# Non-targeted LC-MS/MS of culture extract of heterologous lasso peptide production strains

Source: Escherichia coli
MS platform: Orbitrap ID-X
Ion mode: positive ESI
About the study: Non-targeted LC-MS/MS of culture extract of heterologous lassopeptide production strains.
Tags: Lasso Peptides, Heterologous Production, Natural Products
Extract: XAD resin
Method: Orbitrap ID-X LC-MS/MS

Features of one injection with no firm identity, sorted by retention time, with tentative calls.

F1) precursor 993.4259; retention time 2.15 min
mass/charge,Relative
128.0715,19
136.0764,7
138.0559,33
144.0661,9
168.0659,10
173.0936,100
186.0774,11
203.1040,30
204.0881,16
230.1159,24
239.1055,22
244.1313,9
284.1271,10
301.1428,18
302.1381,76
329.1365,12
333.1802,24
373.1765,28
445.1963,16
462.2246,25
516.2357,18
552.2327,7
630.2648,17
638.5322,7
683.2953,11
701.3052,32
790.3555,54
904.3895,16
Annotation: The ion is C40H65N8O21+. Class: Carboxylic acids and derivatives.
Annotated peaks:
  630.2648 C31H40N3O11+
  333.1802 C18H25N2O4+
  329.1365 C15H17N6O3+
  302.1381 C17H20NO4+
  301.1428 C18H21O4+
  244.1313 C11H14N7+
  239.1055 C14H13N3O+•
  204.0881 C9H10N5O+
  203.1040 C9H11N6+
  186.0774 C9H8N5+
  168.0659 C8H10NO3+
  144.0661 C6H10NO3+
  138.0559 C7H8NO2+
  136.0764 C8H10NO+
  128.0715 C6H10NO2+

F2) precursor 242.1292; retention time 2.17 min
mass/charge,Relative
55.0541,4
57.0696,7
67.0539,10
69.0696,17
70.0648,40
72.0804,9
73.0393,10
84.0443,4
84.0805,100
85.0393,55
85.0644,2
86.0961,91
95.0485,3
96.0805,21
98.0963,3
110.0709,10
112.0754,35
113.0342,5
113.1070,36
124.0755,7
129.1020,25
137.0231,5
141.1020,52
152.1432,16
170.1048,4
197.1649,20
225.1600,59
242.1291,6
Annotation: Tentative composition C14H16N3O+.

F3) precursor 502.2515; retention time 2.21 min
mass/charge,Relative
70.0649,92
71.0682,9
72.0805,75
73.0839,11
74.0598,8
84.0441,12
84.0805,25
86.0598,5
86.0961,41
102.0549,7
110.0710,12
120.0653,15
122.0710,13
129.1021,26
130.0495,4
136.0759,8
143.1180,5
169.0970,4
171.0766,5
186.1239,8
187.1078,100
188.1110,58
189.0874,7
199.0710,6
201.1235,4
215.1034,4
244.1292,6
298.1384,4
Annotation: Tentative composition C21H36N5O9+.
Annotated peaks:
  244.1292 C10H18N3O4+
  215.1034 C9H15N2O4+
  201.1235 C9H17N2O3+
  199.0710 C8H11N2O4+
  189.0874 C7H13N2O4+
  187.1078 C8H15N2O3+
  186.1239 C8H16N3O2+
  171.0766 C7H11N2O3+
  169.0970 C8H13N2O2+
  143.1180 C7H15N2O+
  136.0759 C8H10NO+
  130.0495 C5H8NO3+
  129.1021 C6H13N2O+
  122.0710 C6H8N3+
  120.0653 C4H10NO3+
  110.0710 C5H8N3+
  102.0549 C4H8NO2+
  86.0961 C5H12N+
  86.0598 C4H8NO+
  84.0805 C5H10N+
  84.0441 C4H6NO+
  74.0598 C3H8NO+
  72.0805 C4H10N+
  70.0649 C4H8N+

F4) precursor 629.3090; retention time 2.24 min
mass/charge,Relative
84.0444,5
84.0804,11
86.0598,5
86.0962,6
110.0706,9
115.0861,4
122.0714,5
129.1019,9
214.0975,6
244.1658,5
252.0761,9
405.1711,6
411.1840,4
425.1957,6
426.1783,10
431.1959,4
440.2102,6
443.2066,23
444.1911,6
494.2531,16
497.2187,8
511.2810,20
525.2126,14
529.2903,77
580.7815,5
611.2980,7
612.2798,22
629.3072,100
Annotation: Precursor loses NH3 to 612.2798. Small ions: 122.0714 C6H8N3+, 115.0861 C5H11N2O+, 110.0706 C5H8N3+, 86.0962 C5H12N+, 86.0598 C4H8NO+, 84.0804 C5H10N+, 84.0444 C4H6NO+. Tentative formulas, best first: C34H41N6O6+ (100% of fragment height).

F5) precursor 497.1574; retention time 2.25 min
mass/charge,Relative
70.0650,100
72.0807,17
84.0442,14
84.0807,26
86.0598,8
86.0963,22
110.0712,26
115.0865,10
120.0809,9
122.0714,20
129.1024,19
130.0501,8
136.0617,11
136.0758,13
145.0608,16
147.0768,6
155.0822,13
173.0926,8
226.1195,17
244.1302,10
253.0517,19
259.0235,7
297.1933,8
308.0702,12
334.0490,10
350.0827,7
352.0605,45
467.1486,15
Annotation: Small ions: 147.0768 C5H11N2O3+, 145.0608 C5H9N2O3+, 136.0758 C8H10NO+, 136.0617 C5H6N5+, 130.0501 C5H8NO3+, 129.1024 C6H13N2O+, 122.0714 C6H8N3+, 120.0809 C8H10N+, 115.0865 C5H11N2O+, 110.0712 C5H8N3+, 86.0963 C5H12N+, 86.0598 C4H8NO+, 84.0807 C5H10N+, 84.0442 C4H6NO+, 72.0807 C4H10N+, 70.0650 C4H8N+. Possible markers: 110.0712 (histidine immonium), 86.0963 (leucine or isoleucine immonium), 84.0807 (lysine or pipecolate immonium). Tentative formulas, best first: C26H21N6O5+ (96% of fragment height).

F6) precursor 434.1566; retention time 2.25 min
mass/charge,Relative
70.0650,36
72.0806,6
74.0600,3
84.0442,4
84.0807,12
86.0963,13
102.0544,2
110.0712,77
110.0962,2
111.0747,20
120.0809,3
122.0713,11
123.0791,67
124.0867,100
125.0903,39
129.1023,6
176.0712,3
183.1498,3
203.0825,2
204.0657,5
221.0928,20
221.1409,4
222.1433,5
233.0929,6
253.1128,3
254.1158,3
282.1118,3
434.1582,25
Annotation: Tentative formulas, best first: C20H24N3O8+ (84% of fragment height). Top candidate: [M+H]+ of C20H23N3O8. Assuming C20H24N3O8+: fragments: 233.0929 C12H13N2O3+, 221.0928 C11H13N2O3+, 204.0657 C11H10NO3+, 129.1023 C6H13N2O+, 124.0867 C6H10N3+, 122.0713 C6H8N3+, 110.0712 C5H8N3+, 86.0963 C5H12N+, 84.0807 C5H10N+, 84.0442 C4H6NO+, 72.0806 C4H10N+, 70.0650 C4H8N+.

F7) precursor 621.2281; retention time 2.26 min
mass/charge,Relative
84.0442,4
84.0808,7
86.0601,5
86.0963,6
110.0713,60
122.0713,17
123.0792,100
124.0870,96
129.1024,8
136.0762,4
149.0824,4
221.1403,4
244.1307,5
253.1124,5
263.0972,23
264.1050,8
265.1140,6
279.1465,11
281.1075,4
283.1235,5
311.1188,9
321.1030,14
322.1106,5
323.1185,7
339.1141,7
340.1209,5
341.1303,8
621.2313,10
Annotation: Small ions: 129.1024 C6H13N2O+, 124.0870 C6H10N3+, 122.0713 C6H8N3+, 110.0713 C5H8N3+, 86.0963 C5H12N+, 86.0601 C4H8NO+, 84.0808 C5H10N+. Possible markers: 110.0713 (histidine immonium).

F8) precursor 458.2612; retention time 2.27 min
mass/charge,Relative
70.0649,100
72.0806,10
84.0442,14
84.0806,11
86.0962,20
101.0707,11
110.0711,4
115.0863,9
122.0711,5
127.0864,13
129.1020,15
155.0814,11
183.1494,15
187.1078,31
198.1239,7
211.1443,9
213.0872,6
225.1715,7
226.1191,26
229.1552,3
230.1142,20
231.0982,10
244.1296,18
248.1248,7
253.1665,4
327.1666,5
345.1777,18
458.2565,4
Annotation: Tentative composition C20H36N5O7+. Another ion of the same compound would help confirm this.
Annotated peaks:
  458.2565 precursor
  345.1777 C14H25N4O6+
  327.1666 C14H23N4O5+
  253.1665 C12H21N4O2+
  248.1248 C9H18N3O5+
  244.1296 C10H18N3O4+
  231.0982 C9H15N2O5+
  230.1142 C9H16N3O4+
  226.1191 C10H16N3O3+
  225.1715 C11H21N4O+
  213.0872 C9H13N2O4+
  211.1443 C11H19N2O2+
  198.1239 C9H16N3O2+
  187.1078 C8H15N2O3+
  183.1494 C10H19N2O+
  155.0814 C7H11N2O2+
  129.1020 C6H13N2O+
  127.0864 C6H11N2O+
  122.0711 C6H8N3+
  115.0863 C5H11N2O+
  110.0711 C5H8N3+
  101.0707 C4H9N2O+
  86.0962 C5H12N+
  84.0806 C5H10N+
  84.0442 C4H6NO+
  72.0806 C4H10N+
  70.0649 C4H8N+

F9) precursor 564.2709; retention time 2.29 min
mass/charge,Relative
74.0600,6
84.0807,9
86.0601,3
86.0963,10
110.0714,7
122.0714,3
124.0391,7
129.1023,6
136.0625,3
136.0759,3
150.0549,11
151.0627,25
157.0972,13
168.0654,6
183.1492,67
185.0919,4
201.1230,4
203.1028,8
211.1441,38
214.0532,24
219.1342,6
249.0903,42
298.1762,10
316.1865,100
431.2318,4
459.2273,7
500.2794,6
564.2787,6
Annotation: Small ions: 168.0654 C8H10NO3+, 157.0972 C7H13N2O2+, 129.1023 C6H13N2O+, 110.0714 C5H8N3+, 86.0963 C5H12N+, 84.0807 C5H10N+, 74.0600 C3H8NO+. Tentative formulas, best first: C31H38N3O7+ (97% of fragment height).

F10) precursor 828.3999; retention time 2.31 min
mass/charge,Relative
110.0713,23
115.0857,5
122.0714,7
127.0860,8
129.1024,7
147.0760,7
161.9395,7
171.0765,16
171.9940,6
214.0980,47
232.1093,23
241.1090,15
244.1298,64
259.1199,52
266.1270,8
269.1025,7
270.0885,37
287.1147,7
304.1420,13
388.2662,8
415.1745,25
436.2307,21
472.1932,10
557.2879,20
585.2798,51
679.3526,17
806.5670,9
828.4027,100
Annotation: Small ions: 171.0765 C7H11N2O3+, 147.0760 C5H11N2O3+, 129.1024 C6H13N2O+, 122.0714 C6H8N3+, 110.0713 C5H8N3+. Possible markers: 110.0713 (histidine immonium).

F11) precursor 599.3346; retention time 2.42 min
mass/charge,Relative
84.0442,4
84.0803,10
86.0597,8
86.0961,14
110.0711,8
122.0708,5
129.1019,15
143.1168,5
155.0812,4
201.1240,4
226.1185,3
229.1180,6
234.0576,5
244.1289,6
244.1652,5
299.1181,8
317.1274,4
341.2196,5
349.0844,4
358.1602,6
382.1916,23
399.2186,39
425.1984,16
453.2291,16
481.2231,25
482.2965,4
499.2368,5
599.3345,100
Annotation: Small ions: 122.0708 C6H8N3+, 110.0711 C5H8N3+, 86.0961 C5H12N+, 86.0597 C4H8NO+, 84.0803 C5H10N+, 84.0442 C4H6NO+. Possible markers: 110.0711 (histidine immonium), 86.0961 (leucine or isoleucine immonium), 84.0803 (lysine or pipecolate immonium).

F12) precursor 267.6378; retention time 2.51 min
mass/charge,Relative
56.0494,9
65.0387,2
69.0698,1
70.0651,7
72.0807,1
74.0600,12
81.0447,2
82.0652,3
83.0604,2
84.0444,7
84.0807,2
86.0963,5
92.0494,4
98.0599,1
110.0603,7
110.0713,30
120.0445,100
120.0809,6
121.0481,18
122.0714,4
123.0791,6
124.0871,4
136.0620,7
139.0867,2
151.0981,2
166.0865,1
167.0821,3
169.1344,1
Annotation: Small ions: 56.0494 C3H6N+.

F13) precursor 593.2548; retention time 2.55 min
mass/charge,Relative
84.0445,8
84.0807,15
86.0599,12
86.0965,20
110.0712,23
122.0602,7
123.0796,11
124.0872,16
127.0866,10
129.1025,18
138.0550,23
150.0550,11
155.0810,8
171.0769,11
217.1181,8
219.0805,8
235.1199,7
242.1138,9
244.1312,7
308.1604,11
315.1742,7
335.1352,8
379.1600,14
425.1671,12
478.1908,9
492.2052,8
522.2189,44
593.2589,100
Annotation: Small ions: 171.0769 C7H11N2O3+, 138.0550 C7H8NO2+, 129.1025 C6H13N2O+, 127.0866 C6H11N2O+, 122.0602 C7H8NO+, 110.0712 C5H8N3+, 86.0965 C5H12N+, 86.0599 C4H8NO+, 84.0807 C5H10N+, 84.0445 C4H6NO+. Possible markers: 110.0712 (histidine immonium), 86.0965 (leucine or isoleucine immonium), 84.0807 (lysine or pipecolate immonium).

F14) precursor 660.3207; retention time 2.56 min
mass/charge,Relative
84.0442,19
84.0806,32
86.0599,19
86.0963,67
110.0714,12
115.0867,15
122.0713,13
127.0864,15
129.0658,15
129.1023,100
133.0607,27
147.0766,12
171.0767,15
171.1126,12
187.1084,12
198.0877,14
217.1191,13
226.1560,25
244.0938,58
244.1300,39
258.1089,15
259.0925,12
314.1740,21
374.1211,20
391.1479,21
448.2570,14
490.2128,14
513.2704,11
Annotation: Likely formula C27H45N7O12 ([M+H]+, ion C27H46N7O12+). Class: Polypeptides.
Annotated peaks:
  490.2128 C19H32N5O10+
  259.0925 C10H15N2O6+
  198.0877 C8H12N3O3+
  187.1084 C8H15N2O3+
  171.1126 C8H15N2O2+
  171.0767 C7H11N2O3+
  147.0766 C5H11N2O3+
  133.0607 C4H9N2O3+
  129.1023 C6H13N2O+
  129.0658 C5H9N2O2+
  127.0864 C6H11N2O+
  122.0713 C6H8N3+
  115.0867 C5H11N2O+
  110.0714 C5H8N3+
  86.0963 C5H12N+
  86.0599 C4H8NO+
  84.0806 C5H10N+
  84.0442 C4H6NO+

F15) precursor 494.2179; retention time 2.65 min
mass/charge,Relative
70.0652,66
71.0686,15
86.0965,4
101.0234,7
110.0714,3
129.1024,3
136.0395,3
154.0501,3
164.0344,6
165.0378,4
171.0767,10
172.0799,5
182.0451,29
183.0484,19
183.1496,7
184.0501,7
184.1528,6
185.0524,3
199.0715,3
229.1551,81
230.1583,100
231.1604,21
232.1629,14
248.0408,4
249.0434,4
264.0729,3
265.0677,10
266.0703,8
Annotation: Small ions: 171.0767 C7H11N2O3+, 101.0234 C4H5O3+, 70.0652 C4H8N+. Possible markers: 70.0652 (proline immonium).

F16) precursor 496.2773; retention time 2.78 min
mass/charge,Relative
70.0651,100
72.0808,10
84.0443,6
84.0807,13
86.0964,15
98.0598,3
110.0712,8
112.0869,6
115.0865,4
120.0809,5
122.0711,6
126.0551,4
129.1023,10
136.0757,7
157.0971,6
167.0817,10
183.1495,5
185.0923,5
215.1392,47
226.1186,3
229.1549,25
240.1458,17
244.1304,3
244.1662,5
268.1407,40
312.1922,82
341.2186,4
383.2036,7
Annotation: Likely formula C23H37N5O7 ([M+H]+, ion C23H38N5O7+). Class: Polypeptides.
Ranked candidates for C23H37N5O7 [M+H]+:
  CC(C)C(NC(=O)C1CCCN1C(=O)C1CCCN1C(=O)C(CO)NC(=O)C1CCCN1)C(=O)O (in silico), p=0.11
  something else, p=0.89
Annotated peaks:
  341.2186 C16H29N4O4+
  312.1922 C15H26N3O4+
  268.1407 C11H18N5O3+
  244.1662 C11H22N3O3+
  240.1458 C10H18N5O2+
  229.1549 C11H21N2O3+
  215.1392 C10H19N2O3+
  185.0923 C8H13N2O3+
  183.1495 C10H19N2O+
  167.0817 C8H11N2O2+
  157.0971 C7H13N2O2+
  136.0757 C8H10NO+
  129.1023 C6H13N2O+
  126.0551 C6H8NO2+
  122.0711 C6H8N3+
  120.0809 C8H10N+
  115.0865 C5H11N2O+
  112.0869 C5H10N3+
  110.0712 C5H8N3+
  86.0964 C5H12N+
  84.0807 C5H10N+
  84.0443 C4H6NO+
  72.0808 C4H10N+
  70.0651 C4H8N+

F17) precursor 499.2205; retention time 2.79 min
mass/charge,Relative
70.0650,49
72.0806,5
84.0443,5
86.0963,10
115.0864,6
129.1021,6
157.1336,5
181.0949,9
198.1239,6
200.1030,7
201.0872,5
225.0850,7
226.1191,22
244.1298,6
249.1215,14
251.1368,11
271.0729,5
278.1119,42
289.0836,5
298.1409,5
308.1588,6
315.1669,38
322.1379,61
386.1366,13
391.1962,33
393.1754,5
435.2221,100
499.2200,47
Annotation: Likely formula C20H36N4O7S ([M+Na]+, ion C20H36N4NaO7S+). Class: Polypeptides. Another ion of the same compound would help confirm this.
Annotated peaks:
  499.2200 precursor
  435.2221 C19H32N4NaO6+ (CH4OS lost)
  393.1754 C16H26N4NaO6+
  322.1379 C13H21N3NaO5+
  308.1588 C13H23N3NaO4+
  278.1119 C11H17N3NaO4+
  251.1368 C11H20N2NaO3+
  249.1215 C11H18N2NaO3+
  226.1191 C10H16N3O3+
  225.0850 C8H14N2NaO4+
  201.0872 C8H13N2O4+
  200.1030 C8H14N3O3+
  198.1239 C9H16N3O2+
  181.0949 C7H14N2NaO2+
  157.1336 C8H17N2O+
  129.1021 C6H13N2O+
  115.0864 C5H11N2O+
  86.0963 C5H12N+
  84.0443 C4H6NO+
  72.0806 C4H10N+
  70.0650 C4H8N+

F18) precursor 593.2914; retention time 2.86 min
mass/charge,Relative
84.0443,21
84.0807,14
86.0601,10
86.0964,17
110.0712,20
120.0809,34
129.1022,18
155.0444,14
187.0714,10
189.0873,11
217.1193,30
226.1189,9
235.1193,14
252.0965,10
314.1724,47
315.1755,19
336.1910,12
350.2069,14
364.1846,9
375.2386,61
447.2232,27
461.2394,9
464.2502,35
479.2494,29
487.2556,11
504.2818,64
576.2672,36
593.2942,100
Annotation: Likely formula C25H42N6O9 ([M+Na]+, ion C25H42N6NaO9+).
Annotated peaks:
  593.2942 precursor
  504.2818 C25H38N5O6+ (H4NNaO3 lost)
  464.2502 C22H34N5O6+
  461.2394 C23H33N4O6+
  364.1846 C16H27N3NaO5+
  350.2069 C18H28N3O4+
  336.1910 C17H26N3O4+
  235.1193 C11H15N4O2+
  226.1189 C10H16N3O3+
  189.0873 C7H13N2O4+
  187.0714 C7H11N2O4+
  155.0444 C6H7N2O3+
  129.1022 C6H13N2O+
  120.0809 C8H10N+
  110.0712 C5H8N3+
  86.0964 C5H12N+
  86.0601 C4H8NO+
  84.0807 C5H10N+
  84.0443 C4H6NO+

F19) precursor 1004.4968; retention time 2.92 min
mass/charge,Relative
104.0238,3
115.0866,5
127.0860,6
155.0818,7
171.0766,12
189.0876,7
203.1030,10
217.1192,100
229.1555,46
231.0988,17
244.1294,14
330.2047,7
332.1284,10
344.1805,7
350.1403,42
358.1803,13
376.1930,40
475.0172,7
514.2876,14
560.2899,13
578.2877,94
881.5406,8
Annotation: Small ions: 171.0766 C7H11N2O3+, 155.0818 C7H11N2O2+.
